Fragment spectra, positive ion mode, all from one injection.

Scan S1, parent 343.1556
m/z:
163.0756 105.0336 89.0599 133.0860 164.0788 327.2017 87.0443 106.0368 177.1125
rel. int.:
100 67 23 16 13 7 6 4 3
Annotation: Tentatively Di(propylene glycol) dibenzoate, CC(COCC(C)OC(=O)c1ccccc1)OC(=O)c1ccccc1 (C20H22O5, [M+H]+). Estimated probability 0.59. It comes off at 3.7 min.
Fragment ions: 87.0443 C4H7O2+; 105.0336 C7H5O+; 163.0756 C10H11O2+
Structure candidates for C20H22O5 [M+H]+, most likely first: Di(propylene glycol) dibenzoate, CC(COCC(C)OC(=O)c1ccccc1)OC(=O)c1ccccc1, p=0.59; 2-(2-benzoyloxypropoxy)propyl benzoate, CC(COC(=O)c1ccccc1)OCC(C)OC(=O)c1ccccc1, p=0.11; 3-(3-benzoyloxypropoxy)propyl benzoate, O=C(OCCCOCCCOC(=O)c1ccccc1)c1ccccc1, p=0.10; 2-(1-benzoyloxypropan-2-yloxy)propyl benzoate, CC(COC(=O)c1ccccc1)OC(C)COC(=O)c1ccccc1, p=0.09; something else, p=0.11

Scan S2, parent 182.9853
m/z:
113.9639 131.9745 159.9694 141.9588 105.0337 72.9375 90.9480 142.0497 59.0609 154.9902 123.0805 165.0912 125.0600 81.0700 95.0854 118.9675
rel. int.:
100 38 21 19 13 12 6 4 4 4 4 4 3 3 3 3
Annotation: Likely inorganic or metal-containing ion. Estimated probability 0.80. It comes off at 3.7 min.

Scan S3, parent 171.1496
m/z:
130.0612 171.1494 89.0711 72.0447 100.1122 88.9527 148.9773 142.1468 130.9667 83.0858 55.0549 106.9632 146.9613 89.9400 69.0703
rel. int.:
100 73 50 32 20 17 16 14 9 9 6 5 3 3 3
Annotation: C9H19N2O+; most likely C9H18N2O as [M+H]+. No structure assigned. It comes off at 3.7 min.

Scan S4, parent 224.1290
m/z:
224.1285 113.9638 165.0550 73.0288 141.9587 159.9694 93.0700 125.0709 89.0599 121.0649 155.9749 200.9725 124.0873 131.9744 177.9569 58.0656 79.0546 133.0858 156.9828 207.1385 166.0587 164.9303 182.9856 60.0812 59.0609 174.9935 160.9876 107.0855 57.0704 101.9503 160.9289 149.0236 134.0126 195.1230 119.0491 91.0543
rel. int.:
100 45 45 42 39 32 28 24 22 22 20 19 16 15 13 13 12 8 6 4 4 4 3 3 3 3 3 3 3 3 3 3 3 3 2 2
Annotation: Best ion formula, uncertain: C12H18NO3+. It comes off at 3.7 min.

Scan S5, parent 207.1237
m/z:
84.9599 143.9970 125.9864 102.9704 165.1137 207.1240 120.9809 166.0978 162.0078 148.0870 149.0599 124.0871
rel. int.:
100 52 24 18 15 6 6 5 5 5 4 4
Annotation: Best ion formula, uncertain: C10H15N4O+. The call may need more than this one scan. Much of the strong signal is not assigned to this ion. It comes off at 3.7 min.

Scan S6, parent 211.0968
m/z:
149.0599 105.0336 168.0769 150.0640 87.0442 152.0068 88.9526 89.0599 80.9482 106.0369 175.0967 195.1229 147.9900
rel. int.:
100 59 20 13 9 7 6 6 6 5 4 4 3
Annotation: Tentatively 2-(2-Hydroxyethoxy)ethyl benzoate, O=C(OCCOCCO)c1ccccc1 (C11H14O4, [M+H]+). Class: Benzene and substituted derivatives. Estimated probability 0.57. It comes off at 3.7 min.
Fragment ions: 87.0442 C4H7O2+; 89.0599 C4H9O2+; 105.0336 C7H5O+; 149.0599 C9H9O2+
Structure candidates for C11H14O4 [M+H]+, most likely first: 2-(2-Hydroxyethoxy)ethyl benzoate, O=C(OCCOCCO)c1ccccc1, p=0.57; something else, p=0.43

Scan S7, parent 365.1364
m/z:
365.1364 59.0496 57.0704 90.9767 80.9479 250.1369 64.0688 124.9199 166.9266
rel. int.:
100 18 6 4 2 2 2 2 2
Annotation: Best ion formula, uncertain: C20H22NaO5+. Estimated probability 0.59. It comes off at 3.7 min.
Fragment ions: 57.0704 C4H9+; 59.0496 C3H7O+; 365.1364 C20H22NaO5+ precursor

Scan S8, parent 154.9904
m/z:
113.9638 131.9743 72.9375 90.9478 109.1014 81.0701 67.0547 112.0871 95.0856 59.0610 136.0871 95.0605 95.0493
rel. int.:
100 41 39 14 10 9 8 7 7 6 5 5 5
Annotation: Likely inorganic or metal-containing ion. Estimated probability 0.80. It comes off at 3.8 min.

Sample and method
Source: Homo sapiens
Instrument: Q Exactive
Sample: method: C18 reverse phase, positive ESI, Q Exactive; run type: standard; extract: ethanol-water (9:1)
